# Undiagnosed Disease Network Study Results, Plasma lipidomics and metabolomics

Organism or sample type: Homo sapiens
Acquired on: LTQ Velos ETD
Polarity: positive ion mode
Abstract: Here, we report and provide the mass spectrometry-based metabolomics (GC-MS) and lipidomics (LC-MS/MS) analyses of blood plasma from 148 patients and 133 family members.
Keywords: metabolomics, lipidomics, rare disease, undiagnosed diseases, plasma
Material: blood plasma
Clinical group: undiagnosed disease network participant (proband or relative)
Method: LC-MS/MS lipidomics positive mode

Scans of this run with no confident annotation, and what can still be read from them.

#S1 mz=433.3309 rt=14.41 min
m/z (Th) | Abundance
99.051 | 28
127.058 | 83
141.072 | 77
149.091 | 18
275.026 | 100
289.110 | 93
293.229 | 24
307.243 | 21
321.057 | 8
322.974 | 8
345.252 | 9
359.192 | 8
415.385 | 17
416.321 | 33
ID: Best ion formula, uncertain: C27H45O4+. This scan alone may not settle the call. Some main peaks are unassigned, so the spectrum may be mixed.

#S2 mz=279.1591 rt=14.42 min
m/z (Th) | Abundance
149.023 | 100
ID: Likely formula C16H22O4 ([M+H]+, ion C16H23O4+). Class: Benzene and substituted derivatives.
Ranked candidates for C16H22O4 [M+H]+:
- 27% Dibutyl phthalate, CCCCOC(=O)c1ccccc1C(=O)OCCCC
- 6% Diisobutyl phthalate, CC(C)COC(=O)c1ccccc1C(=O)OCC(C)C
- 6% Octyl hydrogen phthalate, CCCCCCCCOC(=O)c1ccccc1C(=O)O
- 61% none of these
Peak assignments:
- 149.023: C8H5O3+

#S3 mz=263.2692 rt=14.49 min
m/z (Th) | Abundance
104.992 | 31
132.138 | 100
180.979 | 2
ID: Best ion formula, uncertain: C14H35N2O2+. This scan alone may not settle the call.
Peak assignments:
- 132.138: C7H18NO+

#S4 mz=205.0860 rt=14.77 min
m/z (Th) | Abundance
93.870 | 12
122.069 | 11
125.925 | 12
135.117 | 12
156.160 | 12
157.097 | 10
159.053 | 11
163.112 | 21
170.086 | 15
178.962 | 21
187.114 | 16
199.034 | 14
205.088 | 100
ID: Best ion formula, uncertain: C12H13O3+. This scan alone may not settle the call.

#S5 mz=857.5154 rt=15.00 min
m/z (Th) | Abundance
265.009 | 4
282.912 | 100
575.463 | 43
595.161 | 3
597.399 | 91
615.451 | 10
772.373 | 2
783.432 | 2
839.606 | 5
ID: A weak lead: PI 34:2, C43H79O13P, [M+Na]+. This scan alone may not settle the call.
Peak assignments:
- 575.463: C34H64NaO5+
- 615.451: C36H65NaO4P+

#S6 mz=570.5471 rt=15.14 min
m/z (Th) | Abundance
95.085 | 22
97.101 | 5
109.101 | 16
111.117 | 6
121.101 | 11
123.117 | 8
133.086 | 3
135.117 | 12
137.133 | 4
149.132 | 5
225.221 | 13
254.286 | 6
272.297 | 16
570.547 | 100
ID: Low-mass fragments fit 149.132 C11H17+, 137.133 C10H17+, 135.117 C10H15+, 133.086 C6H13O3+, 123.117 C9H15+, 121.101 C9H13+, 111.117 C8H15+, 109.101 C8H13+, 97.101 C7H13+, 95.085 C7H11+.

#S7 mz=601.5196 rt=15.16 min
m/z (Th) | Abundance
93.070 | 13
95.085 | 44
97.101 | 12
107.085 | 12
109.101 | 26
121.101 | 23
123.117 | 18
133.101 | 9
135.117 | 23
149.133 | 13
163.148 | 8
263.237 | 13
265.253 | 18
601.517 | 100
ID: Likely formula C39H70O5 ([M+H-H2O]+, ion C39H69O4+).
Peak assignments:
- 93.070: C7H9+
- 95.085: C7H11+
- 97.101: C7H13+
- 107.085: C8H11+
- 109.101: C8H13+
- 121.101: C9H13+
- 123.117: C9H15+
- 133.101: C10H13+
- 135.117: C10H15+
- 149.133: C11H17+
- 163.148: C12H19+
- 263.237: C18H31O+
- 265.253: C18H33O+
- 601.517: C39H69O4+ precursor

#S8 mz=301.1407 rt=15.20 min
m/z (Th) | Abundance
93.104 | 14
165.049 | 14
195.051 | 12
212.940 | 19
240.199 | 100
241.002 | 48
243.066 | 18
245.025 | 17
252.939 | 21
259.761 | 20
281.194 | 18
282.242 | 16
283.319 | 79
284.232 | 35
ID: Best ion formula, uncertain: C16H22NaO4+. Some main peaks are unassigned, so the spectrum may be mixed.

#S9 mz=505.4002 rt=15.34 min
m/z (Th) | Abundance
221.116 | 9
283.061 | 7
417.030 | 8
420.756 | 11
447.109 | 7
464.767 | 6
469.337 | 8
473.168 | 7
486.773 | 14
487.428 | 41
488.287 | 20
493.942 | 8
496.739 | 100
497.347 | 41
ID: Best ion formula, uncertain: C30H53N2O4+. This scan alone may not settle the call. Some main peaks are unassigned, so the spectrum may be mixed.

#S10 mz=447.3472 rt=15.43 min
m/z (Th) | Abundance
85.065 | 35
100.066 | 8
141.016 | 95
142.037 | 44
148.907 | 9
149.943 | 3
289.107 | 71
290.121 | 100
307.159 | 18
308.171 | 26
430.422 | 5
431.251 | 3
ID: Best ion formula, uncertain: C28H47O4+. This scan alone may not settle the call. Some main peaks are unassigned, so the spectrum may be mixed.

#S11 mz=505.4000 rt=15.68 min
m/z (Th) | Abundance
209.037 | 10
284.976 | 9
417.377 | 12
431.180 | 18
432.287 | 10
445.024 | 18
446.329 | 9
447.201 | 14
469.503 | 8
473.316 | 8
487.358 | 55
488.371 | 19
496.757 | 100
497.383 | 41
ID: Best ion formula, uncertain: C30H53N2O4+. This scan alone may not settle the call. Some main peaks are unassigned, so the spectrum may be mixed.

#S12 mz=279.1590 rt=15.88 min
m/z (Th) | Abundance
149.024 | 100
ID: Likely formula C16H22O4 ([M+H]+, ion C16H23O4+). Class: Benzene and substituted derivatives.
Ranked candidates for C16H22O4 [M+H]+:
- 27% Dibutyl phthalate, CCCCOC(=O)c1ccccc1C(=O)OCCCC
- 7% Diisobutyl phthalate, CC(C)COC(=O)c1ccccc1C(=O)OCC(C)C
- 6% Octyl hydrogen phthalate, CCCCCCCCOC(=O)c1ccccc1C(=O)O
- 60% none of these
Peak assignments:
- 149.024: C8H5O3+

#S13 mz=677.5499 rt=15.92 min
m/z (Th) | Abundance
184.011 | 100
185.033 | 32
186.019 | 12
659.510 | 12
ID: Best ion formula, uncertain: C37H76N2O6P+. The selected precursor is its M+2 isotope peak.

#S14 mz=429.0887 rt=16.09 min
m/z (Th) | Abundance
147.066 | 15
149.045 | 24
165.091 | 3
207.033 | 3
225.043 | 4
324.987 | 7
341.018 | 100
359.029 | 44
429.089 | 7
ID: Likely siloxane background ion.

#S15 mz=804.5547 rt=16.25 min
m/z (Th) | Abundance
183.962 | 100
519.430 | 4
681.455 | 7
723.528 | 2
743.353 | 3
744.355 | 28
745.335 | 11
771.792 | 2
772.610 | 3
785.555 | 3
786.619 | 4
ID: Best ion formula, uncertain: C46H79NO8P+. This scan alone may not settle the call.

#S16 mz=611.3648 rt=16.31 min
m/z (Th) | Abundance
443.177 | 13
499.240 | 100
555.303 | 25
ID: Best ion formula, uncertain: C40H52O3P+. Class: Benzene and substituted derivatives.
Ranked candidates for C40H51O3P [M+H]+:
- 10% CC(C)(C)c1ccc(OP(Oc2ccc(-c3ccccc3)cc2)Oc2ccc(C(C)(C)C)cc2C(C)(C)C)c(C(C)(C)C)c1 (in silico)
- 90% none of these
Peak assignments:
- 443.177: C28H28O3P+
- 499.240: C32H36O3P+
- 555.303: C36H44O3P+ (loss of C4H8)

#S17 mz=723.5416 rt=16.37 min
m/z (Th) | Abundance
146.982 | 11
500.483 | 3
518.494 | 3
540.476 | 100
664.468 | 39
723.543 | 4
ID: A weak lead: SM 34:2;O2, C39H77N2O6P, [M+Na]+.
Peak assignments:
- 146.982: C2H5NaO4P+
- 664.468: C36H68NNaO6P+ (loss of C3H9N)
- 723.543: C39H77N2NaO6P+ precursor

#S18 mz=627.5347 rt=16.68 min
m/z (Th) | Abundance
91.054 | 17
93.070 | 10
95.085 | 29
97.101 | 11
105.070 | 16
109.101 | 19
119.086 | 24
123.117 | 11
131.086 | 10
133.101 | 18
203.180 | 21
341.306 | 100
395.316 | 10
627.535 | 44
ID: Best ion formula, uncertain: C41H71O4+.
Peak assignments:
- 91.054: C7H7+
- 93.070: C7H9+
- 95.085: C7H11+
- 97.101: C7H13+
- 105.070: C8H9+
- 109.101: C8H13+
- 119.086: C9H11+
- 123.117: C9H15+
- 131.086: C10H11+
- 133.101: C10H13+
- 203.180: C15H23+
- 341.306: C21H41O3+
- 395.316: C24H43O4+
- 627.535: C41H71O4+ precursor

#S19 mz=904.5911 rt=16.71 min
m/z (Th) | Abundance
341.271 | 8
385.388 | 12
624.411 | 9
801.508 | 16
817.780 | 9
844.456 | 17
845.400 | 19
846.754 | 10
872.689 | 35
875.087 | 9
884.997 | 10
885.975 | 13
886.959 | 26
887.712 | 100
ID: Best ion formula, uncertain: C47H87NO13P+. Some main peaks are unassigned, so the spectrum may be mixed.

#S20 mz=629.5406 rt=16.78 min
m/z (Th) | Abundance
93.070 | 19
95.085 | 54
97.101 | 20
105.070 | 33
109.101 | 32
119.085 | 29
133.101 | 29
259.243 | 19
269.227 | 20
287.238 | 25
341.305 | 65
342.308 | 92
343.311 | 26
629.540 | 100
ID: Low-mass fragments fit 133.101 C10H13+, 119.085 C9H11+, 109.101 C8H13+, 105.070 C8H9+, 97.101 C7H13+, 95.085 C7H11+, 93.070 C7H9+.

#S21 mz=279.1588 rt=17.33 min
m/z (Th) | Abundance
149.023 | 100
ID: Likely formula C16H22O4 ([M+H]+, ion C16H23O4+). Class: Benzene and substituted derivatives.
Ranked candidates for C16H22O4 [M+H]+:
- 27% Dibutyl phthalate, CCCCOC(=O)c1ccccc1C(=O)OCCCC
- 7% Octyl hydrogen phthalate, CCCCCCCCOC(=O)c1ccccc1C(=O)O
- 7% Diisobutyl phthalate, CC(C)COC(=O)c1ccccc1C(=O)OCC(C)C
- 59% none of these
Peak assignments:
- 149.023: C8H5O3+

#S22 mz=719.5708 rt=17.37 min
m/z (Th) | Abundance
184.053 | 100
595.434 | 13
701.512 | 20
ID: Likely formula C39H79N2O7P ([M+H]+, ion C39H80N2O7P+). This scan alone may not settle the call.

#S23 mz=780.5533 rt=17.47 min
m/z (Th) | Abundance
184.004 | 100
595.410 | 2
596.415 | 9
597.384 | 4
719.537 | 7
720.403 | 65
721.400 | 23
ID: Likely the lipid PC 36:5 (C44H78NO8P, [M+H]+). This scan alone may not settle the call.
Peak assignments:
- 719.537: C43H76O6P+ (loss of CH3NO2)

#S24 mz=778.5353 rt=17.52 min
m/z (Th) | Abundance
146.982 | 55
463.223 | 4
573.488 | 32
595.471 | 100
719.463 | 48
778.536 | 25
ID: Best ion formula, uncertain: C42H78NNaO8P+. Class: Glycerophospholipids.
Peak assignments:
- 146.982: C2H5NaO4P+
- 463.223: C23H37NaO6P+
- 573.488: C37H65O4+
- 719.463: C39H69NaO8P+ (loss of C3H9N)
- 778.536: C42H78NNaO8P+ precursor

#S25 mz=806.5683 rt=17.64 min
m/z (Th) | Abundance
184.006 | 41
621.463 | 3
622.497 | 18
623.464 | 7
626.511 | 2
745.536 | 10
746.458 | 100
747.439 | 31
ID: The ion is C46H81NO8P+. This scan alone may not settle the call. Some main peaks are unassigned, so the spectrum may be mixed.

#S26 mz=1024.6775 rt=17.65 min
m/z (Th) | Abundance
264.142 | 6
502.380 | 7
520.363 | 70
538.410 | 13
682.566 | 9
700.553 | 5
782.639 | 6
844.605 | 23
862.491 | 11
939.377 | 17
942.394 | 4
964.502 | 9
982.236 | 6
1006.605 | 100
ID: Best ion formula, uncertain: C52H98NO18+. Some main peaks are unassigned, so the spectrum may be mixed.

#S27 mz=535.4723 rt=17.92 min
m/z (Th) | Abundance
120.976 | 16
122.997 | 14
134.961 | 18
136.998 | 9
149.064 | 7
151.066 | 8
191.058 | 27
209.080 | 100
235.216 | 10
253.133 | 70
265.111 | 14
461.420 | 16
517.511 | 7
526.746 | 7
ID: The ion is C34H63O4+. This scan alone may not settle the call.

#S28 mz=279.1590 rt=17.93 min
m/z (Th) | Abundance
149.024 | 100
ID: Likely formula C16H22O4 ([M+H]+, ion C16H23O4+). Class: Benzene and substituted derivatives.
Ranked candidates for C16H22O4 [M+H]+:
- 26% Octyl hydrogen phthalate, CCCCCCCCOC(=O)c1ccccc1C(=O)O
- 8% Dibutyl phthalate, CCCCOC(=O)c1ccccc1C(=O)OCCCC
- 7% Diisobutyl phthalate, CC(C)COC(=O)c1ccccc1C(=O)OCC(C)C
- 59% none of these
Peak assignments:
- 149.024: C8H5O3+

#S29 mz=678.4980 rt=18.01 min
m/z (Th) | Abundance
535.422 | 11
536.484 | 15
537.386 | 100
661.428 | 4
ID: Best ion formula, uncertain: C36H71NO8P+. The selected precursor is its M+2 isotope peak.
